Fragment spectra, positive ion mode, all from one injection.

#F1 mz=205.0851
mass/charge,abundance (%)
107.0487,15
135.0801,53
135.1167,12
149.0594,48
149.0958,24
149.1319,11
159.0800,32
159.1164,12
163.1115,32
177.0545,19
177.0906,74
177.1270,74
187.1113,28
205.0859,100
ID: Best ion formula, uncertain: C12H13O3+. RT 3.7 min.
Peak formulas, by exact mass: m/z 107.0487 C7H7O+ (C5H6O2 lost); m/z 135.0801 C9H11O+ (C3H2O2 lost); m/z 149.0594 C9H9O2+ (C3H4O lost); m/z 149.0958 C10H13O+ (C2O2 lost); m/z 159.0800 C11H11O+ (CH2O2 lost); m/z 177.0545 C10H9O3+ (C2H4 lost); m/z 177.0906 C11H13O2+ (CO lost); m/z 205.0859 precursor

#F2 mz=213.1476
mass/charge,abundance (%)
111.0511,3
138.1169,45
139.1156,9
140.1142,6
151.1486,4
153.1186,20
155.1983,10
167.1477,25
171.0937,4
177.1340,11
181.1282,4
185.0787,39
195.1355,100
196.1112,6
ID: Best ion formula, uncertain: C12H21O3+. Some main peaks are unassigned, so the spectrum may be mixed. RT 3.7 min.

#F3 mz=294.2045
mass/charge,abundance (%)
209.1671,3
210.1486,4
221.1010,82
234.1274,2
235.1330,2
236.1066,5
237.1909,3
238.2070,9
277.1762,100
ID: Best ion formula, uncertain: C17H28NO3+. This scan alone may not settle the call. RT 3.8 min.

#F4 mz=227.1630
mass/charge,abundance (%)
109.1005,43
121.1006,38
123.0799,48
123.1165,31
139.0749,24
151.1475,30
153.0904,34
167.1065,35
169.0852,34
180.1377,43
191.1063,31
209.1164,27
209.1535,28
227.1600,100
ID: Precursor loses H2O to 209.1535. Small ions: 151.1475 C11H19+, 123.1165 C9H15+, 121.1006 C9H13+, 109.1005 C8H13+. RT 3.8 min.

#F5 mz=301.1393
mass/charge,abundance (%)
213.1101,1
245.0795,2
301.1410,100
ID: Best ion formula, uncertain: C16H22NaO4+. This scan alone may not settle the call. RT 3.8 min.

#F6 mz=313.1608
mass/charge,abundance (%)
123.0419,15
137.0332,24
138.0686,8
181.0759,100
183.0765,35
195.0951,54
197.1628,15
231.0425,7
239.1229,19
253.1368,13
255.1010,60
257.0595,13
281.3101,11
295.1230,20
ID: Best ion formula, uncertain: C14H26NaO6+. This scan alone may not settle the call. Some main peaks are unassigned, so the spectrum may be mixed. RT 3.8 min.

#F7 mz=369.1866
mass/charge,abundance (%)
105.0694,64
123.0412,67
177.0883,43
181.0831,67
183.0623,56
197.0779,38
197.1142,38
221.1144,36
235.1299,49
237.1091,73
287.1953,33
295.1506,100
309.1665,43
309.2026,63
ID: Precursor loses C2H4O2 to 309.1665. Small ions: 105.0694 C8H9+. RT 3.8 min.

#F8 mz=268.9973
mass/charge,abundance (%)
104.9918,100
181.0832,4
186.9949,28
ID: Likely salt cluster ion: C6H9O6Na4+. This scan alone may not settle the call. RT 3.8 min.

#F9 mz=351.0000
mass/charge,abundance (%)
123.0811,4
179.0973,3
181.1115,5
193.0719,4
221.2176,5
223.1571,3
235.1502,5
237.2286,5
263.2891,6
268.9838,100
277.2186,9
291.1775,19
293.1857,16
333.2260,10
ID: Likely salt cluster ion: C8H12O8Na5+. This scan alone may not settle the call. RT 3.9 min.

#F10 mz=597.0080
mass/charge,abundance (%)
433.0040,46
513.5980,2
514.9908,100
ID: Likely salt cluster ion: C14H21O14Na8+. This scan alone may not settle the call. RT 3.9 min.

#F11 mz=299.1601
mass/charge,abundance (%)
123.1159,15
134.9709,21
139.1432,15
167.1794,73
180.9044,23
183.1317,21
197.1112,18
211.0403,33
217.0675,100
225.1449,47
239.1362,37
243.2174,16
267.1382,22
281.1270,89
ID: Small ions: 123.1159 C9H15+. RT 3.9 min.

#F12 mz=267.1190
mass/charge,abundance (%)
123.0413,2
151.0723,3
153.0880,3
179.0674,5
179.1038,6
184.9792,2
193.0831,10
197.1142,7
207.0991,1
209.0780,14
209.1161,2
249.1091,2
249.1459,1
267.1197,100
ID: Best ion formula, uncertain: C12H20NaO5+. The call may need more than this one scan. RT 3.9 min.
Peak formulas, by exact mass: m/z 123.0413 C5H8NaO2+; m/z 151.0723 C7H12NaO2+; m/z 153.0880 C7H14NaO2+; m/z 179.0674 C8H12NaO3+ (C4H8O2 lost); m/z 179.1038 C9H16NaO2+ (C3H4O3 lost); m/z 193.0831 C9H14NaO3+ (C3H6O2 lost); m/z 197.1142 C9H18NaO3+ (C3H2O2 lost); m/z 207.0991 C10H16NaO3+ (C2H4O2 lost); m/z 209.0780 C9H14NaO4+ (C3H6O lost); m/z 209.1161 C12H17O3+ (H3NaO2 lost); m/z 249.1091 C12H18NaO4+ (H2O lost); m/z 267.1197 precursor

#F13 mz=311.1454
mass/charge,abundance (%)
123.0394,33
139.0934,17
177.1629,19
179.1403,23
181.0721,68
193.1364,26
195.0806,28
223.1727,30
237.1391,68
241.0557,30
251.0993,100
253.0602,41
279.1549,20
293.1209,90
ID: Best ion formula, uncertain: C14H24NaO6+. This scan alone may not settle the call. Some main peaks are unassigned, so the spectrum may be mixed. RT 3.9 min.

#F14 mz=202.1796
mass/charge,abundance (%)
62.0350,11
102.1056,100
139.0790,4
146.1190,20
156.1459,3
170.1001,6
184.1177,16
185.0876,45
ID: Best ion formula, uncertain: C11H24NO2+. Some main peaks are unassigned, so the spectrum may be mixed. RT 4.1 min.

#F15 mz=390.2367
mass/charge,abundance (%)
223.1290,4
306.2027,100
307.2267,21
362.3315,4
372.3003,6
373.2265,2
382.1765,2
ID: Composition C21H32N3O4+; not identified further. This scan alone may not settle the call. Some main peaks are unassigned, so the spectrum may be mixed. RT 4.1 min.

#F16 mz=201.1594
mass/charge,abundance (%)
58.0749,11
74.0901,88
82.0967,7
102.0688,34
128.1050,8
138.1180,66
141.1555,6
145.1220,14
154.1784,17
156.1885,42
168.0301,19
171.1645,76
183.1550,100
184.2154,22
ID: Best ion formula, uncertain: C10H21N2O2+. This scan alone may not settle the call. Some main peaks are unassigned, so the spectrum may be mixed. RT 4.3 min.

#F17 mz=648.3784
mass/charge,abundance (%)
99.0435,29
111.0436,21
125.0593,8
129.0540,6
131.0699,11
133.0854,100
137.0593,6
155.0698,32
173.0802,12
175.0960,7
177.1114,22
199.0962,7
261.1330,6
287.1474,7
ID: Ion C28H58NO15+, likely [M+NH4]+ of C28H54O15; structure open. RT 4.3 min.
Peak formulas, by exact mass: m/z 99.0435 C5H7O2+; m/z 111.0436 C6H7O2+; m/z 125.0593 C7H9O2+; m/z 129.0540 C6H9O3+; m/z 131.0699 C6H11O3+; m/z 133.0854 C6H13O3+; m/z 137.0593 C8H9O2+; m/z 155.0698 C8H11O3+; m/z 173.0802 C8H13O4+; m/z 175.0960 C8H15O4+; m/z 177.1114 C8H17O4+; m/z 199.0962 C10H15O4+; m/z 261.1330 C12H21O6+; m/z 287.1474 C14H23O6+

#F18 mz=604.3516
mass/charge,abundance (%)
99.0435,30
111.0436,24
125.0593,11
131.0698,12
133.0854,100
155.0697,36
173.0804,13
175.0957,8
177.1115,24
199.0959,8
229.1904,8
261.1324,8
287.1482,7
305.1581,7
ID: Ion C26H54NO14+, likely [M+NH4]+ of C26H50O14; structure open. RT 4.4 min.
Peak formulas, by exact mass: m/z 99.0435 C5H7O2+; m/z 111.0436 C6H7O2+; m/z 125.0593 C7H9O2+; m/z 131.0698 C6H11O3+; m/z 133.0854 C6H13O3+; m/z 155.0697 C8H11O3+; m/z 173.0804 C8H13O4+; m/z 175.0957 C8H15O4+; m/z 177.1115 C8H17O4+; m/z 199.0959 C10H15O4+; m/z 261.1324 C12H21O6+; m/z 287.1482 C14H23O6+; m/z 305.1581 C14H25O7+

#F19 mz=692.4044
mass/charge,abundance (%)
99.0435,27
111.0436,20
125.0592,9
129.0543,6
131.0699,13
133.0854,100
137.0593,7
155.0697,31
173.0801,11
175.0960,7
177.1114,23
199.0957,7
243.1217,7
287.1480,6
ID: Best ion formula, uncertain: C30H62NO16+. RT 4.4 min.
Peak formulas, by exact mass: m/z 99.0435 C5H7O2+; m/z 111.0436 C6H7O2+; m/z 125.0592 C7H9O2+; m/z 129.0543 C6H9O3+; m/z 131.0699 C6H11O3+; m/z 133.0854 C6H13O3+; m/z 137.0593 C8H9O2+; m/z 155.0697 C8H11O3+; m/z 173.0801 C8H13O4+; m/z 175.0960 C8H15O4+; m/z 177.1114 C8H17O4+; m/z 199.0957 C10H15O4+; m/z 243.1217 C12H19O5+; m/z 287.1480 C14H23O6+

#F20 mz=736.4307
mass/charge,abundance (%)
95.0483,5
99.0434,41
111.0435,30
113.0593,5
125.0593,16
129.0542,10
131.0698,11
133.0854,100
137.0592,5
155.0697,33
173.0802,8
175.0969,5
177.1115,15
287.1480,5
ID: Best ion formula, uncertain: C32H66NO17+. RT 4.4 min.
Peak formulas, by exact mass: m/z 95.0483 C6H7O+; m/z 99.0434 C5H7O2+; m/z 111.0435 C6H7O2+; m/z 113.0593 C6H9O2+; m/z 125.0593 C7H9O2+; m/z 129.0542 C6H9O3+; m/z 131.0698 C6H11O3+; m/z 133.0854 C6H13O3+; m/z 137.0592 C8H9O2+; m/z 155.0697 C8H11O3+; m/z 173.0802 C8H13O4+; m/z 175.0969 C8H15O4+; m/z 177.1115 C8H17O4+; m/z 287.1480 C14H23O6+

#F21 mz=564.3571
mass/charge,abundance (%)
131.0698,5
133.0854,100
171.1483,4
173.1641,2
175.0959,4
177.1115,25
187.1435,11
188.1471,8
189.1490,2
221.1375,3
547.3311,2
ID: Tentatively dodecaethylene glycol, OCCOCCOCCOCCOCCOCCOCCOCCOCCOCCOCCOCCO (C24H50O13, [M+NH4]+). RT 4.4 min.
Peak formulas, by exact mass: m/z 131.0698 C6H11O3+; m/z 133.0854 C6H13O3+; m/z 177.1115 C8H17O4+
Possible structures for C24H50O13 [M+NH4]+ (probability): dodecaethylene glycol, OCCOCCOCCOCCOCCOCCOCCOCCOCCOCCOCCOCCO: 0.64; not listed: 0.36

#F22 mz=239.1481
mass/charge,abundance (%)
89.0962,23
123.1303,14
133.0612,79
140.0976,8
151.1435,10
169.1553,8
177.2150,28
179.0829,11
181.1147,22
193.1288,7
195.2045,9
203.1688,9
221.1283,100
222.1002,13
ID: Best ion formula, uncertain: C10H23O6+. This scan alone may not settle the call. Some main peaks are unassigned, so the spectrum may be mixed. RT 4.5 min.

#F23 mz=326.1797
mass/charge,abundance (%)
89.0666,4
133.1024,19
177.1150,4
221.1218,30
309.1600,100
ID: Composition C13H28NO8+; not identified further. This scan alone may not settle the call. Some main peaks are unassigned, so the spectrum may be mixed. RT 4.6 min.

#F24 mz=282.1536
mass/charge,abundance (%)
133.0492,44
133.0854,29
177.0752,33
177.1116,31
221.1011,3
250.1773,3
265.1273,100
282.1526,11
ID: Tentatively 1,3,6,9,12,15-hexaoxacycloheptadecan-2-one, O=C1OCCOCCOCCOCCOCCO1 (C11H20O7, [M+NH4]+). RT 4.6 min.
Peak formulas, by exact mass: m/z 133.0492 C5H9O4+; m/z 133.0854 C6H13O3+; m/z 177.0752 C7H13O5+; m/z 177.1116 C8H17O4+; m/z 265.1273 C11H21O7+ (NH3 lost); m/z 282.1526 precursor
Possible structures for C11H20O7 [M+NH4]+ (probability): 1,3,6,9,12,15-hexaoxacycloheptadecan-2-one, O=C1OCCOCCOCCOCCOCCO1: 0.69; 1,3,6,9,12,15-hexaoxacycloheptadecan-4-one, O=C1COCCOCCOCCOCCOCO1: 0.03; not listed: 0.28

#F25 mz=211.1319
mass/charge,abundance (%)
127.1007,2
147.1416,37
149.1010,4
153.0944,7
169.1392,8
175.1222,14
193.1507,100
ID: Composition C12H19O3+; not identified further. This scan alone may not settle the call. Some main peaks are unassigned, so the spectrum may be mixed. RT 4.8 min.

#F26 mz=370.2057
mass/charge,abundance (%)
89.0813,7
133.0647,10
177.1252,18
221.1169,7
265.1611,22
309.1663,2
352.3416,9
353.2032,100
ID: Unassigned. RT 4.9 min.

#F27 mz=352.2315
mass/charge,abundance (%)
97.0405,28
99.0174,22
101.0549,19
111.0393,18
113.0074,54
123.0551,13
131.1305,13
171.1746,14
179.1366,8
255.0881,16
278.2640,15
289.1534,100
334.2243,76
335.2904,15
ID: Small ions: 171.1746 C11H23O+, 123.0551 C6H7N2O+. RT 4.9 min.

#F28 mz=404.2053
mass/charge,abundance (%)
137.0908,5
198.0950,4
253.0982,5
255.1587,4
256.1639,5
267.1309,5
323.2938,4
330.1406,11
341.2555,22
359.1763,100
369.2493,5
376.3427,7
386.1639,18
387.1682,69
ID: Best ion formula, uncertain: C22H30NO6+. RT 5.0 min.

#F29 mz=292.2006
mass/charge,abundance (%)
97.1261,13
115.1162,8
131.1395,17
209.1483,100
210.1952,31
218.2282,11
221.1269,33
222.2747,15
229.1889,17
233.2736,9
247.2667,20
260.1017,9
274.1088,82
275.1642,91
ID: Best ion formula, uncertain: C16H26N3O2+. This scan alone may not settle the call. RT 5.1 min.

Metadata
Sample origin: Homo sapiens
MS platform: LTQ Orbitrap Velos
Sample: material: primary human microvascular endothelial cells; extract: MPLEx chloroform phase (lipids); treatment: icMERS-CoV infection; method: lipidomics, positive mode, HSS T3 column, LTQ Orbitrap Velos; time: 12 h
Project: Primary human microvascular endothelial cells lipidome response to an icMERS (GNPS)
